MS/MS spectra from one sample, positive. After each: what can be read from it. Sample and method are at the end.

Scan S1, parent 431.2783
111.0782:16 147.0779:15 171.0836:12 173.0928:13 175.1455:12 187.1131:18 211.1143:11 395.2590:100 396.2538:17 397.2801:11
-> Best ion formula, uncertain: C26H39O5+. Retention 4.2 min.

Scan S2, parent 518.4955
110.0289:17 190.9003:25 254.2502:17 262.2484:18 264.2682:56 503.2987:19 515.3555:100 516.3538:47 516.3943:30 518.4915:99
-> Best ion formula, uncertain: C34H64NO2+. This scan alone may not settle the call. Some main peaks are unassigned, so the spectrum may be mixed. Retention 9.4 min.

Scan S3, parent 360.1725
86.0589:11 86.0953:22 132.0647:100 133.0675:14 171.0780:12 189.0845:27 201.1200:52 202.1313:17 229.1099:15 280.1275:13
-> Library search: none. Formula: undetermined. Small ions: 132.0647 C5H10NO3+, 86.0953 C5H12N+, 86.0589 C4H8NO+. Commonly read as 86.0953 (leucine or isoleucine immonium), though other structures fit. Retention 1.7 min.

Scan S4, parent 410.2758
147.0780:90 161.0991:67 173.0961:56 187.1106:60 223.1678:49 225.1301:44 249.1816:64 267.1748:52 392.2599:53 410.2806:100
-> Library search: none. Formula: undetermined. Retention 4.8 min.

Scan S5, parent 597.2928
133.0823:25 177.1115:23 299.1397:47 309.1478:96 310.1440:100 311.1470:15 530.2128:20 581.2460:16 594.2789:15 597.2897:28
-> [2M+Na]+ of C17H21NO3; best candidate, uncertain: Feruperin, COc1cc(C=CC=CC(=O)N2CCCCC2)ccc1O. Class: Phenols. This ion alone may not settle the call. Retention 4.3 min.
Annotated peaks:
310.1440: C22H18N2+•
597.2897: precursor

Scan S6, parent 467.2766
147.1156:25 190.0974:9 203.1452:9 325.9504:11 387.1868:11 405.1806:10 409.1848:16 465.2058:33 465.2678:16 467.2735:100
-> The ion is C27H40NaO5+. This ion alone may not settle the call. Retention 4.8 min.

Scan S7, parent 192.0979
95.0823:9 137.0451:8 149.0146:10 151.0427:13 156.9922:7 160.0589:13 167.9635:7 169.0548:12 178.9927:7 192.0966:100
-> Best ion formula, uncertain: C9H15NNaO2+. This ion alone may not settle the call. Retention 2.4 min.

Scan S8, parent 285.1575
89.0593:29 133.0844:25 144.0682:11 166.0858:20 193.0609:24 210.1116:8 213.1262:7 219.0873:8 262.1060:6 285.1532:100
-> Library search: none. Formula: undetermined. Small ions: 89.0593 C4H9O2+. Commonly read as 89.0593 (polyethylene glycol unit), though other structures fit. Retention 2.9 min.

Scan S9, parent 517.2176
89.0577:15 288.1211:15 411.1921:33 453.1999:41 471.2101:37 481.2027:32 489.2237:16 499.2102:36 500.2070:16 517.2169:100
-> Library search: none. Formula: undetermined. Losses from the precursor: CH2O2 to 471.2101, CH2O2 + H2O to 453.1999. Small ions: 89.0577 C4H9O2+. Commonly read as 89.0577 (polyethylene glycol unit), though other structures fit. Retention 3.3 min.

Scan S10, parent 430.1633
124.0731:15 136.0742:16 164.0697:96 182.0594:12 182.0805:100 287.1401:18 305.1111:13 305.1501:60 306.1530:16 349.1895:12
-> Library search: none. Formula candidates: C18H28N3O7S+ (91% of fragment height). Retention 2.2 min.

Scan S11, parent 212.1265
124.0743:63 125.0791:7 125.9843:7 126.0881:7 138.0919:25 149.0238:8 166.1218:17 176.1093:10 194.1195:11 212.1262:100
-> Best ion formula, uncertain: C11H18NO3+. Retention 2.7 min.

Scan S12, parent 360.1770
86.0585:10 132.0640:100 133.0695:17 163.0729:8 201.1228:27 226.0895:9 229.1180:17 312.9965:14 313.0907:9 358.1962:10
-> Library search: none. Formula: undetermined. Small ions: 132.0640 C5H10NO3+, 86.0585 C4H8NO+. Retention 1.6 min.

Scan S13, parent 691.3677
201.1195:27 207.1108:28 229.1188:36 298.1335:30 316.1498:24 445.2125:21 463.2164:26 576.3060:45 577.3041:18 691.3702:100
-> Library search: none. Formula: undetermined. Retention 3.6 min.

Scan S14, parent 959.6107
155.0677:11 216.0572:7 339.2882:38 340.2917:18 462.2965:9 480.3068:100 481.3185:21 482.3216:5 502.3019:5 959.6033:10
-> Tentatively the lipid LPE 18:1 (C23H46NO7P, [2M+H]+). This ion alone may not settle the call. Retention 5.9 min.
Annotated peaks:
155.0677: C8H11O3+
959.6033: precursor

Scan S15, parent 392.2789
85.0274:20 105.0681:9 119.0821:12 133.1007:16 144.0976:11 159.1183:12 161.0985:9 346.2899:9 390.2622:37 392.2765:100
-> Best ion formula, uncertain: C23H38NO4+. Retention 5.5 min.

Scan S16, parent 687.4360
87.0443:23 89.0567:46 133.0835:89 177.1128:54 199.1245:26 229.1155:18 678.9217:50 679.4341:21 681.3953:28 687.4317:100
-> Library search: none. Formula: undetermined. Small ions: 87.0443 C4H7O2+. Retention 3.7 min.

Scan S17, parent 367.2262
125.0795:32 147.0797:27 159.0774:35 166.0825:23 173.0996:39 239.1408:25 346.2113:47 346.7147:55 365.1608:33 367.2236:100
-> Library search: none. Formula: undetermined. Retention 3.6 min.

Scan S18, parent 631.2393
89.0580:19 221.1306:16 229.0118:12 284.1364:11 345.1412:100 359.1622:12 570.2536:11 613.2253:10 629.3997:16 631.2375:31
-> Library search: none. Formula: undetermined. Losses from the precursor: H2O to 613.2253. Small ions: 89.0580 C4H9O2+. Commonly read as 89.0580 (polyethylene glycol unit), though other structures fit. Retention 4.4 min.

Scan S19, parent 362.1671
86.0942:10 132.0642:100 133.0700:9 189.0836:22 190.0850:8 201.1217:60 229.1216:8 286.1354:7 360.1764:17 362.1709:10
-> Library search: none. Formula: undetermined. Small ions: 132.0642 C5H10NO3+. Retention 1.7 min.

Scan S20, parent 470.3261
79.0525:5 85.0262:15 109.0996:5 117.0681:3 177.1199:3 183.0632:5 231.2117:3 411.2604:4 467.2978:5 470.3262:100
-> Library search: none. Formula: undetermined. Retention 6.7 min.

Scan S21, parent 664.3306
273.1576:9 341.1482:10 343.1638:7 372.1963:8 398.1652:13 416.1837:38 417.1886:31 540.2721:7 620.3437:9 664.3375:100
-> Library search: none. Formula: undetermined. Retention 3.8 min.

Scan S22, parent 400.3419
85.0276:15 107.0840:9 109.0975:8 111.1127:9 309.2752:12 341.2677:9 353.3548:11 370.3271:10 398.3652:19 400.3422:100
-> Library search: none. Formula: undetermined. Losses from the precursor: CH2O to 370.3271, C3H9N to 341.2677, C3H9NO2 to 309.2752. Small ions: 85.0276 C4H5O2+. Retention 7.3 min.

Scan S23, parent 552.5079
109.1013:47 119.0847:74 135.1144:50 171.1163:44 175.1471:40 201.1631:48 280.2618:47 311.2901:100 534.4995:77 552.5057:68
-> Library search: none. Formula: undetermined. Small ions: 171.1163 C13H15+, 119.0847 C9H11+, 109.1013 C8H13+. Retention 8.6 min.

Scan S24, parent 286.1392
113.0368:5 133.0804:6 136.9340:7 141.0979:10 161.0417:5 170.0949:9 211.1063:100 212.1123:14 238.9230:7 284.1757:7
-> Ion C12H20N3O5+, likely [M+H]+ of C12H19N3O5; structure open. This scan alone may not settle the call. Retention 1.4 min.
Chance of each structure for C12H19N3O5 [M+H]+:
CC(C)CC1NC(=O)C(CC(=O)NCC(=O)O)NC1=O (in silico) 0.18
none of these 0.82
Annotated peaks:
113.0368: C9H5+
211.1063: C10H15N2O3+ loss of C2H5NO2

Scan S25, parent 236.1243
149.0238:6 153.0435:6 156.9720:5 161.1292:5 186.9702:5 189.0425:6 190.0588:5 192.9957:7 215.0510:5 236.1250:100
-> The ion is C11H19NNaO3+. This ion alone may not settle the call. Retention 2.5 min.

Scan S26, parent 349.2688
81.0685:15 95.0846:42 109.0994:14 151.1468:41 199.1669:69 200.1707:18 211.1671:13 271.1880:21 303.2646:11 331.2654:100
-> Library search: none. Formula: undetermined. Small ions: 151.1468 C11H19+, 95.0846 C7H11+. Retention 5.6 min.

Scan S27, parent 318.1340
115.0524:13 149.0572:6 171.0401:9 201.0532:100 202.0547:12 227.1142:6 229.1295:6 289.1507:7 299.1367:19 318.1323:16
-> Best ion formula, uncertain: C17H20NO5+. Retention 4.0 min.
Annotated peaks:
115.0524: C9H7+
149.0572: C9H9O2+
201.0532: C12H9O3+
318.1323: precursor

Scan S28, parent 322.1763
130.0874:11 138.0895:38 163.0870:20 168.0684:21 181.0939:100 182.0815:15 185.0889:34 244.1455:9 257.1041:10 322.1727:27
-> Best ion formula, uncertain: C16H24N3O4+. This scan alone may not settle the call. Retention 2.3 min.

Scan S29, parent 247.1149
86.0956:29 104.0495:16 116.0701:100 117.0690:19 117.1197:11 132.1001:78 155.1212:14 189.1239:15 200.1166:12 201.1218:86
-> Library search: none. Formula: undetermined. Small ions: 117.0690 C9H9+, 116.0701 C5H10NO2+, 104.0495 C7H6N+, 86.0956 C5H12N+. Commonly read as 86.0956 (leucine or isoleucine immonium), though other structures fit. Retention 1.1 min.

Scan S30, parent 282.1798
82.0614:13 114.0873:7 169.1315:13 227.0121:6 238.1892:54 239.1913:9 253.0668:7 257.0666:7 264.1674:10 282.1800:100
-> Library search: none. Formula candidates: C14H24N3O3+ (45% of fragment height). The first would be C14H23N3O3 as [M+H]+. Under C14H24N3O3+: fragment formulas: 264.1674 C14H22N3O2+, 238.1892 C13H24N3O+, 169.1315 C9H17N2O+. Losses from the precursor: H2O to 264.1674, CO2 to 238.1892. Retention 2.1 min.

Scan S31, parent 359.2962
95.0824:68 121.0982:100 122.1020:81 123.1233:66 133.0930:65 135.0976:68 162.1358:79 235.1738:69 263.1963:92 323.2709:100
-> Best ion formula, uncertain: C24H39O2+. This scan alone may not settle the call. Retention 4.9 min.

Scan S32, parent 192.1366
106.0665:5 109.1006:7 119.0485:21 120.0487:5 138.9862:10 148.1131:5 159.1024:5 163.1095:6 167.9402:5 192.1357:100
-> [M+H]+ of C12H17NO; best candidate, uncertain: DEET, CCN(CC)C(=O)c1cccc(C)c1. This scan alone may not settle the call. Retention 4.2 min.
Chance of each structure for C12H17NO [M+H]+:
DEET, CCN(CC)C(=O)c1cccc(C)c1 0.51
none of these 0.49
Annotated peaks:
109.1006: C8H13+ loss of C4H5NO
119.0485: C8H7O+ loss of C4H11N
159.1024: C11H13N+•
163.1095: C11H15O+ loss of CH3N
192.1357: precursor

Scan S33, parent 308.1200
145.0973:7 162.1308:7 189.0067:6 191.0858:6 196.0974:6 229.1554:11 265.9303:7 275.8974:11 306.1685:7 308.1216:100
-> The ion is C12H19N3NaO5+. This ion alone may not settle the call. Retention 1.5 min.

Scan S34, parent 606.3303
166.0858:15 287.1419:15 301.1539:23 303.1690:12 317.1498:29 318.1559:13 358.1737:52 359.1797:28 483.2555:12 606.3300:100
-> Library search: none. Formula: undetermined. Retention 3.8 min.

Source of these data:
Sample origin: Homo sapiens
Acquired on: maXis impact HD
Study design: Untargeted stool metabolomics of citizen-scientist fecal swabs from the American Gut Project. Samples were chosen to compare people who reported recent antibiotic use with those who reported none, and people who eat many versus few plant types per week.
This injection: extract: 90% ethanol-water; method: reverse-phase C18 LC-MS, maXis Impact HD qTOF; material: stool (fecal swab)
Project: American Gut Phase 1 - Metabolomics
MassIVE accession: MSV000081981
